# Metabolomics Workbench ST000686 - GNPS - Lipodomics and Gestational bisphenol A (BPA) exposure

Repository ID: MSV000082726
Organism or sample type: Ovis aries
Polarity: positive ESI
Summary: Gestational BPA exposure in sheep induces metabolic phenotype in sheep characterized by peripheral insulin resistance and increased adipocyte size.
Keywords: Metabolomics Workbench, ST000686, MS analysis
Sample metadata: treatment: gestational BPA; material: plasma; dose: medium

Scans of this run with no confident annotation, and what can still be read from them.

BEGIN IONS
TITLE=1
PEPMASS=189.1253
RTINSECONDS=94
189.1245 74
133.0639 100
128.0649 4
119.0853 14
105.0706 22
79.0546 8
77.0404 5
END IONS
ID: Low-mass fragments fit 119.0853 C9H11+, 79.0546 C6H7+.

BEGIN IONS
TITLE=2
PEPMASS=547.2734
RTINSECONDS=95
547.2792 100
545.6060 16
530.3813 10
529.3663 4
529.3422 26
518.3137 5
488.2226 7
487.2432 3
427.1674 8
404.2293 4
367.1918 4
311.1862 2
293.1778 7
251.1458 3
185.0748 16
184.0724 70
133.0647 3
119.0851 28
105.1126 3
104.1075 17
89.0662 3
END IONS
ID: Low-mass fragments fit 119.0851 C9H11+, 104.1075 C5H14NO+.

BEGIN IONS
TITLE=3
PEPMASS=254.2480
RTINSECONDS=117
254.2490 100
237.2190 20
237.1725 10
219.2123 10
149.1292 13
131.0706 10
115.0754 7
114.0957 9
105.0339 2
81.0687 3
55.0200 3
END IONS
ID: Low-mass fragments fit 81.0687 C6H9+.

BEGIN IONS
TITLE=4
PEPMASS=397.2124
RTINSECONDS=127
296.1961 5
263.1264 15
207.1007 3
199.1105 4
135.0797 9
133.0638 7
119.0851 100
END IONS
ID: Candidate ion formulas, none certain: C23H29N2O4+ 0.23. Low-mass fragments fit 119.0851 C9H11+.

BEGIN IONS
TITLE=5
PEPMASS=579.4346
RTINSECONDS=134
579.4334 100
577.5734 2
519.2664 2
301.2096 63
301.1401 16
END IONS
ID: Candidate ion formulas, none certain: C33H59N2O6+ 0.12.

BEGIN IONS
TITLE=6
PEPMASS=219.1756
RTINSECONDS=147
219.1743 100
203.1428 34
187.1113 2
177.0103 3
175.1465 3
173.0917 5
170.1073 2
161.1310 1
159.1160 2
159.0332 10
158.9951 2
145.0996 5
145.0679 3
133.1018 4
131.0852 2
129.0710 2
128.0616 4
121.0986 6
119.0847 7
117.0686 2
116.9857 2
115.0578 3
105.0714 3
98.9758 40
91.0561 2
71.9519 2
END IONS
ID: Low-mass fragments fit 131.0852 C10H11+.

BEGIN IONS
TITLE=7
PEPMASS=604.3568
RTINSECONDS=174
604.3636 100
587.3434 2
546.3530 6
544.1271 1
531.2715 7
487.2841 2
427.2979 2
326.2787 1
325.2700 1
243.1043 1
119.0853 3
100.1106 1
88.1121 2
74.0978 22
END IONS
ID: Low-mass fragments fit 119.0853 C9H11+, 88.1121 C5H14N+.

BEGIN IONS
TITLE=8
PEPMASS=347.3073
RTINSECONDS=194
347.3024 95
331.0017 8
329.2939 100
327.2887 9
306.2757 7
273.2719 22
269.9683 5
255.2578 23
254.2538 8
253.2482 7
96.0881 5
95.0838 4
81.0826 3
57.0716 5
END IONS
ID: Candidate ion formulas, none certain: C21H44ClO+ 0.13.

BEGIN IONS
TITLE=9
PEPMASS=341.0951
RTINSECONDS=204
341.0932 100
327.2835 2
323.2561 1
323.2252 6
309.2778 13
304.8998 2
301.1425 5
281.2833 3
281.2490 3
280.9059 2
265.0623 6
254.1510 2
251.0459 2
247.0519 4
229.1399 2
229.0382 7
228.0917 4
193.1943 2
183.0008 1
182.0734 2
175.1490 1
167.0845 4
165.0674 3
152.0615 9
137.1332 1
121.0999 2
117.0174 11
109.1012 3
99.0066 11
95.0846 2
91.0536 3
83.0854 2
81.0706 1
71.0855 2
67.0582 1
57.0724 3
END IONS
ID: Best ion formula, uncertain: C19H18O4P+.

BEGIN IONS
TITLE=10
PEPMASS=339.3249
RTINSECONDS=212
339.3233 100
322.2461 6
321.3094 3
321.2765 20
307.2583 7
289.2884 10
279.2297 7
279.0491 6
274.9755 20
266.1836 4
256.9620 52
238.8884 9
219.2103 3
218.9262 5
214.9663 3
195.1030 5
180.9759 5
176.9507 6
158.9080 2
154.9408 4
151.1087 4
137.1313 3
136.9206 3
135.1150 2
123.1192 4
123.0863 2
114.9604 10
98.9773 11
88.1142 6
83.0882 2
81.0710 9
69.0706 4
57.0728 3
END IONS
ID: Best ion formula, uncertain: C22H43O2+.

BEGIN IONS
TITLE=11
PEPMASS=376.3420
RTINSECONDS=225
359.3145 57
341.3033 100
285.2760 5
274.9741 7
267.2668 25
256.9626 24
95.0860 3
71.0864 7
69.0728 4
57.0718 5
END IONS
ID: C21H46NO4+; most likely C21H42O4 as [M+NH4]+. No structure assigned. Class: Glycerolipids.
Fragment ions: m/z 267.2668 C18H35O+ | m/z 285.2760 C18H37O2+ loss of C3H9NO2 | m/z 341.3033 C21H41O3+ loss of H2O + NH3 | m/z 359.3145 C21H43O4+ loss of NH3

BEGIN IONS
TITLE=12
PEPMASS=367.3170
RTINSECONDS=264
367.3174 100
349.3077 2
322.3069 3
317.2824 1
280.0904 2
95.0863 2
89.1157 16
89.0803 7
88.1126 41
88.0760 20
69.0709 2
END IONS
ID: Low-mass fragments fit 88.1126 C5H14N+, 88.0760 C4H10NO+.

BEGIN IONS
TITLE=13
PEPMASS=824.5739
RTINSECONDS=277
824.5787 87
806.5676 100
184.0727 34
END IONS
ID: A weak lead: PC 38:5;O, C46H82NO9P, [M+H]+. Another ion of the same compound would help confirm this.
Fragment ions: m/z 184.0727 C5H15NO4P+ | m/z 806.5676 C46H81NO8P+ loss of H2O | m/z 824.5787 precursor

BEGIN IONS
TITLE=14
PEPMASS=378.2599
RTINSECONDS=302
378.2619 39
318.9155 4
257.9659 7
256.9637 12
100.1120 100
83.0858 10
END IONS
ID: Low-mass fragments fit 100.1120 C6H14N+, 83.0858 C6H11+.

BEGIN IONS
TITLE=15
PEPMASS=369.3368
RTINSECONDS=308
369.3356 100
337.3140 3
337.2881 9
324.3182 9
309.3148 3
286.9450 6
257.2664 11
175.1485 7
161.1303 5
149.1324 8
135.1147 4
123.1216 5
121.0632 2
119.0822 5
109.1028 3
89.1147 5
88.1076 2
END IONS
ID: Best ion formula, uncertain: C23H45O3+. This scan alone may not settle the call.

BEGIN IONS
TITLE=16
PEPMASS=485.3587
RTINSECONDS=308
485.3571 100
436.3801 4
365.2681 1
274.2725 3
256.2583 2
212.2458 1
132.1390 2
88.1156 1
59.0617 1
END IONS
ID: Best ion formula, uncertain: C29H50NaO4+. Another ion of the same compound would help confirm this.
